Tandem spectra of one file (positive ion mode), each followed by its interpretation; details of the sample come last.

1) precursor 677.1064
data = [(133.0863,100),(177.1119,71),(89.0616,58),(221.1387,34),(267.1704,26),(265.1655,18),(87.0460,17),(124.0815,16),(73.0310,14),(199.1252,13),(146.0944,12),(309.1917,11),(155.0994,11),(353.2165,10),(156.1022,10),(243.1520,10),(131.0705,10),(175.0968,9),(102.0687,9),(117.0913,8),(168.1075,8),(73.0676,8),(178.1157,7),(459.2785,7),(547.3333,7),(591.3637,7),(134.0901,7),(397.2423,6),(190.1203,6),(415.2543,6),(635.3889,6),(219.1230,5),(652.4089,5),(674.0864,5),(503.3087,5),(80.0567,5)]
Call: Low-mass fragments fit 133.0863 C6H13O3+, 117.0913 C6H13O2+. Commonly read as 133.0863 (polyethylene glycol unit), though other structures fit. Retention 0.3 min.

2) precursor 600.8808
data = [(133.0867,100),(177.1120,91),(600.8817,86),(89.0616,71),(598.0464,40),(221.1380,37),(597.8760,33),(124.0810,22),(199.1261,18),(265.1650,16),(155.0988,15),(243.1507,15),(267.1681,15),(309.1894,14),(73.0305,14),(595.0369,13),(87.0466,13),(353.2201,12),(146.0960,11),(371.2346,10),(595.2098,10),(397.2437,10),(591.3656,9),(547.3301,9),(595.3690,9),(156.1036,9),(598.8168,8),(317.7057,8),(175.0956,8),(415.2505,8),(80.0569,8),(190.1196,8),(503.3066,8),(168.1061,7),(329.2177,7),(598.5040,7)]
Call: Low-mass fragments fit 146.0960 C10H12N+, 133.0867 C6H13O3+. Commonly read as 133.0867 (polyethylene glycol unit), though other structures fit. Retention 0.3 min.

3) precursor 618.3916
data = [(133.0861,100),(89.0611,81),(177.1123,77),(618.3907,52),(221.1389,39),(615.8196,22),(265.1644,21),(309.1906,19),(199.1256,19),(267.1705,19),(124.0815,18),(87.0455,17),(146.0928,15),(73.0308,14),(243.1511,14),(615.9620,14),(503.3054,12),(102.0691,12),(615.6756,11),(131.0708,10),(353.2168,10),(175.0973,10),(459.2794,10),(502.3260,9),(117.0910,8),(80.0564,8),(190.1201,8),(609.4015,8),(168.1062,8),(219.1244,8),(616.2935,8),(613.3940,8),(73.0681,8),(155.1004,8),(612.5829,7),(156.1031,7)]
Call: Low-mass fragments fit 156.1031 C8H14NO2+, 131.0708 C6H11O3+. Retention 0.3 min.

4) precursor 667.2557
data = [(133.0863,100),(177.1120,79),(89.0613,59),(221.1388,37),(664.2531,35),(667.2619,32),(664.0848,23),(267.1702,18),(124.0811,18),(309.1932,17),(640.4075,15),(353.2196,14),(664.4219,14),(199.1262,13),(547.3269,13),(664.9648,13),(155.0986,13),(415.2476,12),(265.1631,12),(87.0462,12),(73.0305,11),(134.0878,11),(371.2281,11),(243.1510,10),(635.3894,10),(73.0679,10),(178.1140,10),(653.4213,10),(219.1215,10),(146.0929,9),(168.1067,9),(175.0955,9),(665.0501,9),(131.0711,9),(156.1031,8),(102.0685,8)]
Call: Low-mass fragments fit 156.1031 C8H14NO2+, 133.0863 C6H13O3+, 131.0711 C6H11O3+. Commonly read as 133.0863 (polyethylene glycol unit), though other structures fit. Retention 0.4 min.

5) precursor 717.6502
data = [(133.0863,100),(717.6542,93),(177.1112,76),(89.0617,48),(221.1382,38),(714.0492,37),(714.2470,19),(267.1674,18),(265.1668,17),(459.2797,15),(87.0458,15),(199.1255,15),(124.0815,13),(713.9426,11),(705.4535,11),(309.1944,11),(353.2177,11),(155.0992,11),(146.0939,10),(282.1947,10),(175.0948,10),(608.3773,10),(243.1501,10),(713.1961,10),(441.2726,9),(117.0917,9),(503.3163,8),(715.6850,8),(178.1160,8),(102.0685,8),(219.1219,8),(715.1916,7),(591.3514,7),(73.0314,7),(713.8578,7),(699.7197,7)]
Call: Low-mass fragments fit 133.0863 C6H13O3+, 117.0917 C6H13O2+. Commonly read as 133.0863 (polyethylene glycol unit), though other structures fit. Retention 0.4 min.

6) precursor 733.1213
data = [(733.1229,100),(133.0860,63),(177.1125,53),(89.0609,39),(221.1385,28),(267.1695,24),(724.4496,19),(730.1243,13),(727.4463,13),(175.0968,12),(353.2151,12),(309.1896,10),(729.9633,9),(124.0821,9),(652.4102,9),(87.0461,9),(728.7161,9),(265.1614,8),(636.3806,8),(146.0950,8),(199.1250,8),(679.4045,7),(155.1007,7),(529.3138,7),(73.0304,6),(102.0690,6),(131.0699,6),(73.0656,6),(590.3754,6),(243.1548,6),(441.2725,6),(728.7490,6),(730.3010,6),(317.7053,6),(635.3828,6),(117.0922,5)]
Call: Low-mass fragments fit 117.0922 C6H13O2+, 73.0656 C4H9O+. Retention 0.4 min.

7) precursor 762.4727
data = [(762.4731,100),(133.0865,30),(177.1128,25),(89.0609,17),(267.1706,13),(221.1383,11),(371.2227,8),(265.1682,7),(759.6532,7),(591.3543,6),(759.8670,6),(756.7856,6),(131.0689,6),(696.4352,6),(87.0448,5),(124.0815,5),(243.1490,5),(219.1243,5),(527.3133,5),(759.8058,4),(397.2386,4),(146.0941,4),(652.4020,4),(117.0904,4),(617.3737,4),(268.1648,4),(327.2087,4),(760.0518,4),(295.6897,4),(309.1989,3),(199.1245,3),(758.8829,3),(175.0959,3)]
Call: Low-mass fragments fit 133.0865 C6H13O3+, 87.0448 C4H7O2+. Commonly read as 133.0865 (polyethylene glycol unit), though other structures fit. Retention 0.4 min.

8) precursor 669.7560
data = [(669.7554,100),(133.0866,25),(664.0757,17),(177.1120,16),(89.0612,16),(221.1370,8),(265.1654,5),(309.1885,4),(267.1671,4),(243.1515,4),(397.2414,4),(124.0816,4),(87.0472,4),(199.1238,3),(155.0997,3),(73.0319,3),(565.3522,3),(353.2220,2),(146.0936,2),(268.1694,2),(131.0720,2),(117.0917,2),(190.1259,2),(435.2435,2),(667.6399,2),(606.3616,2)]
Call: Low-mass fragments fit 133.0866 C6H13O3+, 117.0917 C6H13O2+. Commonly read as 133.0866 (polyethylene glycol unit), though other structures fit. Retention 0.4 min.

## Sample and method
Source given for the study: Homo sapiens/Rattus norvegicus
Sample metadata: method: QTOF positive mode
Dataset: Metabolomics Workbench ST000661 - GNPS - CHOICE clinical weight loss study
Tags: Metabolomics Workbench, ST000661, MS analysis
